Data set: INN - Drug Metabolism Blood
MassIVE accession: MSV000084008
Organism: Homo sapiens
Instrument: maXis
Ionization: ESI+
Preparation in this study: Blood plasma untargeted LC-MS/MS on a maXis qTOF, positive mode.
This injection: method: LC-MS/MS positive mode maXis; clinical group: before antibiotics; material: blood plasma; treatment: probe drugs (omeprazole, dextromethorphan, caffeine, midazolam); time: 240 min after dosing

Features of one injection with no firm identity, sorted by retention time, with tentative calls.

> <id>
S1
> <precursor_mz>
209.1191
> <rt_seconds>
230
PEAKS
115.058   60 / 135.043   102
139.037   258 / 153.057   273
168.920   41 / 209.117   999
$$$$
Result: Composition C12H17O3+; not identified further. This scan alone may not settle the call.
Annotated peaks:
209.117 = precursor
153.057 = C8H9O3+ (C4H8 lost)
135.043 = C8H7O2+ (C4H10O lost)

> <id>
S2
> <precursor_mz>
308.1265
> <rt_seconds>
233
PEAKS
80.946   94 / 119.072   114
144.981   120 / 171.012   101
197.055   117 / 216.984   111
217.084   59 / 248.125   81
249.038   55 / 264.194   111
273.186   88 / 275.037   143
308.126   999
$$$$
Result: Composition C17H19NNaO3+; not identified further. Another ion of the same compound would help confirm this.

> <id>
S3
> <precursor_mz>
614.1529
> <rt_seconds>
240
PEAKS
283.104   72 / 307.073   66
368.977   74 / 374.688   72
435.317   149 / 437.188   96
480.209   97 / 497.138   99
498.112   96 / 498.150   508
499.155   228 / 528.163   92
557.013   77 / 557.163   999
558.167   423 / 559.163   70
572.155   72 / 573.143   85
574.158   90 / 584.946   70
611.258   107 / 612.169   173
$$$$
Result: Tentative formulas, best first: C22H32NO19+ (score 0.11, explains 67%). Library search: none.

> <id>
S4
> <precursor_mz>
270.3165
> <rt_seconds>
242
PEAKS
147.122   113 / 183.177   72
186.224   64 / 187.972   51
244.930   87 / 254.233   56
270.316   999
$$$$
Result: Ion formula probably C18H40N+.

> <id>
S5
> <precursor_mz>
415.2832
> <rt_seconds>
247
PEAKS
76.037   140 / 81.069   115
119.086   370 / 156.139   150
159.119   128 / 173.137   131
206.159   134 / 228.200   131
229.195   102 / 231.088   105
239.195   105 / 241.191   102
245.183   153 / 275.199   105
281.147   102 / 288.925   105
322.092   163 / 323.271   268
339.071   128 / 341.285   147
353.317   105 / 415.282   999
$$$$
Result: Ion formula probably C24H40NaO4+. This scan alone may not settle the call.

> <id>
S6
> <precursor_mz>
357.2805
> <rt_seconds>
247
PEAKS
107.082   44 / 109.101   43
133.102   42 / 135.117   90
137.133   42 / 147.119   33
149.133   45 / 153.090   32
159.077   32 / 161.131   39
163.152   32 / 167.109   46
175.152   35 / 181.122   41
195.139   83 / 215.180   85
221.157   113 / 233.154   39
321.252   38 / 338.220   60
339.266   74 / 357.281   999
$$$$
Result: Ion formula probably C24H37O2+.
Annotated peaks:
357.281 = precursor
339.266 = C24H35O+ (H2O lost)
233.154 = C15H21O2+
221.157 = C14H21O2+
215.180 = C16H23+
195.139 = C12H19O2+
181.122 = C11H17O2+
167.109 = C10H15O2+
153.090 = C9H13O2+
149.133 = C11H17+
137.133 = C10H17+
135.117 = C10H15+
133.102 = C10H13+
109.101 = C8H13+

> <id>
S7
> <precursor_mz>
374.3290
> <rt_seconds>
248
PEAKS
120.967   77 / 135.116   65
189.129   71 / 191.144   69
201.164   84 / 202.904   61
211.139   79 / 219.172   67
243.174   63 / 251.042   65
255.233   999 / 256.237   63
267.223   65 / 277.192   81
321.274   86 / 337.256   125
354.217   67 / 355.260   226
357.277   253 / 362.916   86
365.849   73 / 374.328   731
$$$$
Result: Ion formula probably C21H44NO4+. This scan alone may not settle the call.
Structure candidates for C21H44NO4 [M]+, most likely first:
bis(2-hydroxyethyl)-methyl-(2-tetradecanoyloxyethyl)azanium, CCCCCCCCCCCCCC(=O)OCC[N+](C)(CCO)CCO 36%
none of these 64%
Annotated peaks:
374.328 = precursor
255.233 = C16H31O2+
201.164 = C15H21+
191.144 = C13H19O+
189.129 = C13H17O+
135.116 = C10H15+

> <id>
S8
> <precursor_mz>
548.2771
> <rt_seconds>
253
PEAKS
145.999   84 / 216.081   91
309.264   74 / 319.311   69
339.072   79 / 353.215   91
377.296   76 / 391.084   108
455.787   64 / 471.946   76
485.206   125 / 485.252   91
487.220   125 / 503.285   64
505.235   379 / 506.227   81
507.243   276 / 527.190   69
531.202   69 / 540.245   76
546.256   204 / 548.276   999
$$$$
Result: Ion formula probably C27H44NNaO7P+. Another ion of the same compound would help confirm this.

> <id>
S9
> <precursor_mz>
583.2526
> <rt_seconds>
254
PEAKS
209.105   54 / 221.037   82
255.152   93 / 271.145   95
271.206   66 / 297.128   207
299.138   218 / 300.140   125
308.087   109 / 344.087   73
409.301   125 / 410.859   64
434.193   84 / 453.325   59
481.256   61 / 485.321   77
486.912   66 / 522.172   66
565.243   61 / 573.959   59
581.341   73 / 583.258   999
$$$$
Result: Ion formula probably C33H35N4O6+. This scan alone may not settle the call.
Annotated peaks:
583.258 = precursor
565.243 = C33H33N4O5+ (H2O lost)
344.087 = C16H14N3O6+
308.087 = C13H14N3O6+
300.140 = C21H18NO+
297.128 = C22H17O+
271.206 = C19H27O+
271.145 = C16H19N2O2+
255.152 = C16H19N2O+

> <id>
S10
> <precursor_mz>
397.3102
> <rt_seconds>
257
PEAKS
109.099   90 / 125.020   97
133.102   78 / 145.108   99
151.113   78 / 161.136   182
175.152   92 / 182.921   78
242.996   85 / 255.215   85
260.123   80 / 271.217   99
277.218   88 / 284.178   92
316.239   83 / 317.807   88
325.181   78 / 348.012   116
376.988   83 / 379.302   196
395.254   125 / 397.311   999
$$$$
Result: Ion formula probably C27H41O2+.

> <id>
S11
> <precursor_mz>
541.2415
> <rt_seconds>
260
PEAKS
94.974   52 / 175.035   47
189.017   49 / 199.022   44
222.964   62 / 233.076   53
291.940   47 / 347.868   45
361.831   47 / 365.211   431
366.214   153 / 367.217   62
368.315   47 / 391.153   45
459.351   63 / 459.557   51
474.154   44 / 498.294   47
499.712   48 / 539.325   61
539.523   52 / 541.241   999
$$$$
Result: Ion formula probably C28H38NaO9+.

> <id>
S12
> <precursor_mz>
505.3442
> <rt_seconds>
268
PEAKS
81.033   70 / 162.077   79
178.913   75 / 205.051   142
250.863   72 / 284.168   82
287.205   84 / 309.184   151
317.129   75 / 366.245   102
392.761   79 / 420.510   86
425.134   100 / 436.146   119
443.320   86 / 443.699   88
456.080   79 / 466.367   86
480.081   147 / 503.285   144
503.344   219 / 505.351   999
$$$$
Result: Ion formula probably C28H50NaO6+. This scan alone may not settle the call.

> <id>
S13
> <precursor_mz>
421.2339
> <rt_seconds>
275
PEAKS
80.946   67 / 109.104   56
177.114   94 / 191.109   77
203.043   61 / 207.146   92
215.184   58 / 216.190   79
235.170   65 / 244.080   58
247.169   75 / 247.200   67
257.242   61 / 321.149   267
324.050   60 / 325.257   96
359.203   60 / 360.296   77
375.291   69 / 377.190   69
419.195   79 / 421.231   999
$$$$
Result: Composition C18H39NaO7P+; not identified further. This scan alone may not settle the call.

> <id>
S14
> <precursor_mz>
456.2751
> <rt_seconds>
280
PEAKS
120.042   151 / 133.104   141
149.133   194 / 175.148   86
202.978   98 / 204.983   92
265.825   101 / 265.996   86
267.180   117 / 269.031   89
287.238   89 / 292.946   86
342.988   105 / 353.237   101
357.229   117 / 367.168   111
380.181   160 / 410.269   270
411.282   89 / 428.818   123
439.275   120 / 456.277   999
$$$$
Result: Ion formula probably C27H38NO5+.

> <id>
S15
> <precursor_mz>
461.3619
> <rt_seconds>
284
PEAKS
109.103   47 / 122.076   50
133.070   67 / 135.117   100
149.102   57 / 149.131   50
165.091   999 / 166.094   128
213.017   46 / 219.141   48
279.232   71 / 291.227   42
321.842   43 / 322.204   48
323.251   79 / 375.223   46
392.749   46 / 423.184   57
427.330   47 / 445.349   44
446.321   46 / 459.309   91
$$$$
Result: [M+H]+ of C29H48O4; a weak lead is 13'-carboxy-alpha-tocopherol, Cc1c(C)c2c(c(C)c1O)CCC(C)(CCCC(C)CCCC(C)CCCC(C)C(=O)O)O2 or something close to it. Likely class: Prenol lipids.
Structure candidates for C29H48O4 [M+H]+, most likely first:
13'-carboxy-alpha-tocopherol, Cc1c(C)c2c(c(C)c1O)CCC(C)(CCCC(C)CCCC(C)CCCC(C)C(=O)O)O2 62%
none of these 38%
Annotated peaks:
279.232 = C18H31O2+
165.091 = C10H13O2+
135.117 = C10H15+
109.103 = C8H13+
